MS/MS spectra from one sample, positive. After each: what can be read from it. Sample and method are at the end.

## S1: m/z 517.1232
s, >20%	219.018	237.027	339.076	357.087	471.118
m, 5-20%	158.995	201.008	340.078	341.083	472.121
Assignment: Losses from the precursor: CH2O2 to 471.118. Candidate ion formulas, none certain: C23H25N4O6S2+, score 0.21. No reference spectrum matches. Observed at 0.9 min.

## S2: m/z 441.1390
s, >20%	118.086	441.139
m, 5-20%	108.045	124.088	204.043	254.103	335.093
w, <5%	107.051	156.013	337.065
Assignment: By mass alone: 118.086 C5H12NO2+, 108.045 C6H6NO+. Formula: undetermined. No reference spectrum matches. Observed at 1.1 min.

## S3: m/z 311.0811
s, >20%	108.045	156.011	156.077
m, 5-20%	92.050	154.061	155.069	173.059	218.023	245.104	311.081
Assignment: Likely Sulfadimethoxine, COc1cc(NS(=O)(=O)c2ccc(N)cc2)nc(OC)n1 (C12H14N4O4S, [M+H]+). Class: Benzene and substituted derivatives. Observed at 4.4 min.
Assigned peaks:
  92.050 = C6H6N+
  108.045 = C6H6NO+
  154.061 = C6H8N3O2+
  156.011 = C6H6NO2S+
  156.077 = C6H10N3O2+
  218.023 = C6H8N3O4S+ (loss of C6H7N)
  245.104 = C12H13N4O2+ (loss of H2O2S)
  311.081 = C12H15N4O4S+ (precursor)
Possible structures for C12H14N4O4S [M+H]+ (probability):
  Sulfadimethoxine, COc1cc(NS(=O)(=O)c2ccc(N)cc2)nc(OC)n1 0.79
  sulphamoprine, COc1cc(OC)nc(NS(=O)(=O)c2ccc(N)cc2)n1 0.09
  Sulfadoxine, COc1ncnc(NS(=O)(=O)c2ccc(N)cc2)c1OC 0.05
  none of these 0.07

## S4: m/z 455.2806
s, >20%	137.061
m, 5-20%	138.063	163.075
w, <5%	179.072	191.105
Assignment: Tentative composition C28H39O5+. Observed at 6.0 min.
Assigned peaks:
  137.061 = C8H9O2+
  163.075 = C10H11O2+
  191.105 = C12H15O2+

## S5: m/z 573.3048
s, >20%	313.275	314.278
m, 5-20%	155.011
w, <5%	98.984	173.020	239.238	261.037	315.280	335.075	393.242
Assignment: Probably LPI 16:0, C25H49O12P, as [M+H]+. Observed at 6.8 min.
Assigned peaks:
  155.011 = C3H8O5P+
  261.037 = C6H14O9P+
  313.275 = C19H37O3+
  335.075 = C9H20O11P+

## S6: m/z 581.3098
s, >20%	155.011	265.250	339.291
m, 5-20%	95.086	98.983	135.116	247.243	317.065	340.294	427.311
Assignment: Tentatively the lipid LPI 18:1 (C27H51O12P, [M+H-H2O]+). Observed at 7.0 min.
Assigned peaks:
  95.086 = C7H11+
  98.983 = H4O4P+
  135.116 = C10H15+
  155.011 = C3H8O5P+
  247.243 = C18H31+
  339.291 = C21H39O3+

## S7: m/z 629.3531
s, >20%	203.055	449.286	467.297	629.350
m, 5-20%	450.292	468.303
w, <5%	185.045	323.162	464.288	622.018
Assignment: [M+Na]+ of C30H54O12; a weak lead is CCCCCCCCC=CCCCCCCCC(=O)OCC1OC(OC2(CO)OC(CO)C(O)C2O)C(O)C(O)C1O or something close to it. Observed at 7.3 min.
Assigned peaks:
  185.045 = C8H9O5+
  203.055 = C8H11O6+
  449.286 = C24H42NaO6+
  467.297 = C24H44NaO7+
  629.350 = C30H54NaO12+ (precursor)
Possible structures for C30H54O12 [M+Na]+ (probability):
  CCCCCCCCC=CCCCCCCCC(=O)OCC1OC(CO)(OC2OC(CO)C(O)C(O)C2O)C(O)C1O 0.12
  CCCCCCCCC=CCCCCCCCC(=O)OCC1OC(OC2OC(CO)C(O)C(O)C2O)C(O)C(O)C1O 0.06
  CCCCCCCCC=CCCCCCCCC(=O)OC1C(O)C(CO)OC1(CO)OC1OC(CO)C(O)C(O)C1O 0.06
  CCCCCCCCC=CCCCCCCCC(=O)OCC1OC(OC2(CO)OC(CO)C(O)C2O)C(O)C(O)C1O 0.06
  CCCCCCCCC=CCCCCCCCC(=O)OCC1(OC2OC(CO)C(O)C(O)C2O)OC(CO)C(O)C1O 0.04
  none of these 0.66

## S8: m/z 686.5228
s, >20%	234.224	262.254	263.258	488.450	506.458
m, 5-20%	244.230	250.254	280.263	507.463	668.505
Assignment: Tentatively the lipid HexCer 32:2;O3 (C38H71NO9, [M+H]+). Observed at 9.5 min.
Assigned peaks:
  250.254 = C17H32N+
  262.254 = C18H32N+
  280.263 = C18H34NO+
  506.458 = C32H60NO3+
  668.505 = C38H70NO8+ (loss of H2O)

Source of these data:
Source given for the study: food metagenome
Acquired on: maXis
Preparation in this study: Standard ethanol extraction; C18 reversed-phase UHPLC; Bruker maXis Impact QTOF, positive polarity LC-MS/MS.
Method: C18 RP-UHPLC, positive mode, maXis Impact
Material: complex
Extract: ethanol
Title: GFOP - Food - Plate11 grain nut
MassIVE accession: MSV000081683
